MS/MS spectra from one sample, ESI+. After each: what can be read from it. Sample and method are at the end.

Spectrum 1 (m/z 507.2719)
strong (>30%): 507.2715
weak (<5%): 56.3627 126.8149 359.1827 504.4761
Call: The ion is C29H40NaO6+. This ion alone may not settle the call. Energy setting: 30.

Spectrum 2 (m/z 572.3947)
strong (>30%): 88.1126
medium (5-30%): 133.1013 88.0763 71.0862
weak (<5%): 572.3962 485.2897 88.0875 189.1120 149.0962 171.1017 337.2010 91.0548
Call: By mass alone: 133.1013 C10H13+, 88.1126 C5H14N+, 88.0763 C4H10NO+. No formula scored well. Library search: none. Energy setting: 30.

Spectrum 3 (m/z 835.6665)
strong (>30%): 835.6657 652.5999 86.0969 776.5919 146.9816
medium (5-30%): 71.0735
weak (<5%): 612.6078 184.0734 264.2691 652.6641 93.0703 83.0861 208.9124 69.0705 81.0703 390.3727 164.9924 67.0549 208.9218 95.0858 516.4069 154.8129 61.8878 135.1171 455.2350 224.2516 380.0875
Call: Fragment formulas: 612.6078 C40H79NNaO+, 146.9816 C2H5NaO4P+, 86.0969 C5H12N+. The ion is C47H93N2NaO6P+. Energy setting: 30.

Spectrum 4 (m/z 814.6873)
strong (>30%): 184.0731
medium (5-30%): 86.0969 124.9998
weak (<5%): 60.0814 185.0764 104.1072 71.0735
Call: [M+H]+ of SM 42:2;O2, C47H93N2O6P. The selected precursor is its M+1 isotope peak. Energy setting: 30.

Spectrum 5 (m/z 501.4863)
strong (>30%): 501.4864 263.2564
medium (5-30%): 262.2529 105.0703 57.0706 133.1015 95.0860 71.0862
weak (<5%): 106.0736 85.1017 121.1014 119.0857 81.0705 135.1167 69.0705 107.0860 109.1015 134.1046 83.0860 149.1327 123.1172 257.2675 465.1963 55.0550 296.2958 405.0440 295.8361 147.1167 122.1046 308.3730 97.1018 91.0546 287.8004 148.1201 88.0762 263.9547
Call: Ion C34H62NO+, likely [M+H]+ of C34H61NO; structure open. The selected precursor is its M+1 isotope peak. Energy setting: 30.

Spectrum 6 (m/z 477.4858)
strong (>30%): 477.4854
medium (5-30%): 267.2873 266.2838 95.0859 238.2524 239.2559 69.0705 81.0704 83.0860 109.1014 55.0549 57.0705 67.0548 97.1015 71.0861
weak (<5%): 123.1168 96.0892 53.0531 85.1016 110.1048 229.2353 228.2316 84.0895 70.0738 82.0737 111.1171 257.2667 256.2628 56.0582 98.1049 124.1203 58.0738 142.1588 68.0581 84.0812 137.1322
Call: The ion is C32H62NO+. The selected precursor is its M+1 isotope peak. Energy setting: 30.

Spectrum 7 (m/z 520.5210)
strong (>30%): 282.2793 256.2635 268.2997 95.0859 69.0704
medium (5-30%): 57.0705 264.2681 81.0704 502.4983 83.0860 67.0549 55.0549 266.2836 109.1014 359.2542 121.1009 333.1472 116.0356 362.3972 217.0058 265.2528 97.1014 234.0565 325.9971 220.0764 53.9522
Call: By mass alone: 95.0859 C7H11+, 69.0704 C5H9+, 57.0705 C4H9+. No formula scored well. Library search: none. Energy setting: 30.

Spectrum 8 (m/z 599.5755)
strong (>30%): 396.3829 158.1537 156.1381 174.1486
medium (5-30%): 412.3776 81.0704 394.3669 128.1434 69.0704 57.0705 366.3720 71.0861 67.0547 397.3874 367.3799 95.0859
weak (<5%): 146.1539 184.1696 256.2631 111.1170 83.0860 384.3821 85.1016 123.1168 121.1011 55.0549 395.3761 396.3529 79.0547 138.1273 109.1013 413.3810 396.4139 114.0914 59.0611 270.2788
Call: By mass alone: 128.1434 C8H18N+, 81.0704 C6H9+, 69.0704 C5H9+. No formula scored well. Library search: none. Energy setting: 30.

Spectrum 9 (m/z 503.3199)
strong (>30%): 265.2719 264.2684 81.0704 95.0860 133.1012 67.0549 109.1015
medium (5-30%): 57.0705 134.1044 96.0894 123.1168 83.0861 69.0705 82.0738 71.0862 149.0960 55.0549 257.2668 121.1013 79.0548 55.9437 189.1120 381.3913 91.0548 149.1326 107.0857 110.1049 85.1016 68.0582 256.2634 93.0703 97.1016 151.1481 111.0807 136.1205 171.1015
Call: By mass alone: 133.1012 C10H13+, 95.0860 C7H11+, 81.0704 C6H9+. No formula scored well. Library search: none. Energy setting: 30.

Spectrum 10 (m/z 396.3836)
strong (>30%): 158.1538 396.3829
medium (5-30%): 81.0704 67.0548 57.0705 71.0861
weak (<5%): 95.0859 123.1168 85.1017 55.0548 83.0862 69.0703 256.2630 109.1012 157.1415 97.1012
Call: Main product ions: 158.1538 C9H20NO+, 81.0704 C6H9+, 71.0861 C5H11+, 67.0548 C5H7+, 57.0705 C4H9+. Tentatively N-octyl-5-oxoheptadecanamide, CCCCCCCCCCCCC(=O)CCCC(=O)NCCCCCCCC or a related isomer (C25H49NO2, [M+H]+). Energy setting: 30.

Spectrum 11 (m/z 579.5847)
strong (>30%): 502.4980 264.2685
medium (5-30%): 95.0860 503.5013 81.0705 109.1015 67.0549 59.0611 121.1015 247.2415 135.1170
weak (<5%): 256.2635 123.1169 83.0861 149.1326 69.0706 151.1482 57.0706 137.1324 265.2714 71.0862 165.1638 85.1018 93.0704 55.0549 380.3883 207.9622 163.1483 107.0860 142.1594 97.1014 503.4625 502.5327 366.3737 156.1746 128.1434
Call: By mass alone: 109.1015 C8H13+, 95.0860 C7H11+, 81.0705 C6H9+. No formula scored well. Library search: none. Energy setting: 30.

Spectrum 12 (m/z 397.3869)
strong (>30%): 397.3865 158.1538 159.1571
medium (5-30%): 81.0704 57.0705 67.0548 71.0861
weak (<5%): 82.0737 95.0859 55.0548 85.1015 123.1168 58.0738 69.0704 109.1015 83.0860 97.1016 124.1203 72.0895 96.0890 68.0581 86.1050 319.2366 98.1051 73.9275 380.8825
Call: Ion C25H50NO2+, likely [M+H]+ of C25H49NO2; structure open. The selected precursor is its M+1 isotope peak. Energy setting: 30.

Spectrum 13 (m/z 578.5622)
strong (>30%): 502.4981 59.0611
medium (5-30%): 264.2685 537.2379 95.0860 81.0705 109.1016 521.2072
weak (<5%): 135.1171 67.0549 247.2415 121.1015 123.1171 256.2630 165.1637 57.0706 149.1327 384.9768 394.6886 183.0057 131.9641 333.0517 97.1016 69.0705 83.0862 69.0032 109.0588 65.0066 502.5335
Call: By mass alone: 95.0860 C7H11+, 81.0705 C6H9+, 59.0611 C2H7N2+. No formula scored well. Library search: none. Energy setting: 30.

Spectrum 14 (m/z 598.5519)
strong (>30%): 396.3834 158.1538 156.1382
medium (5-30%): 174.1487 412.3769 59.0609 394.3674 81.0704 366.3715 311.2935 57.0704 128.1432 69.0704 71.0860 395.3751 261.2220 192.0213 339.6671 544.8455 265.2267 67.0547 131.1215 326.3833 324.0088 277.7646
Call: By mass alone: 81.0704 C6H9+, 59.0609 C2H7N2+, 57.0704 C4H9+. No formula scored well. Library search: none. Energy setting: 30.

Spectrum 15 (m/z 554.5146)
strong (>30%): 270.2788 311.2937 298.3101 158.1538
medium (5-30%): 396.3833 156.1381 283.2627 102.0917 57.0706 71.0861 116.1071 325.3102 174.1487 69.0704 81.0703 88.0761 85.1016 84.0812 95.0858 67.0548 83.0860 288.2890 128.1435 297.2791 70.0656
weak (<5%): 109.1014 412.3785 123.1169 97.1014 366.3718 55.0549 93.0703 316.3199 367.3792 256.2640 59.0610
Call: Assigned ions: 158.1538 C9H20NO+, 156.1381 C9H18NO+, 102.0917 C5H12NO+, 57.0706 C4H9+. Ion formula probably C34H68NO4+. Energy setting: 30.

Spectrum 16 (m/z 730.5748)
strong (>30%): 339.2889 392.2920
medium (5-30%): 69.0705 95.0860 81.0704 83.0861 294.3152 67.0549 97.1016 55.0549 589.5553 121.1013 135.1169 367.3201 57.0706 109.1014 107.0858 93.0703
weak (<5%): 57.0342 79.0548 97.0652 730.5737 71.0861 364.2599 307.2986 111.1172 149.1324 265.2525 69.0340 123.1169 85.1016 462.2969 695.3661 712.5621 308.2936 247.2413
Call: Assigned ions: 97.1016 C7H13+, 95.0860 C7H11+, 83.0861 C6H11+, 81.0704 C6H9+, 69.0705 C5H9+, 67.0549 C5H7+. The ion is C41H81NO7P+. Energy setting: 30.
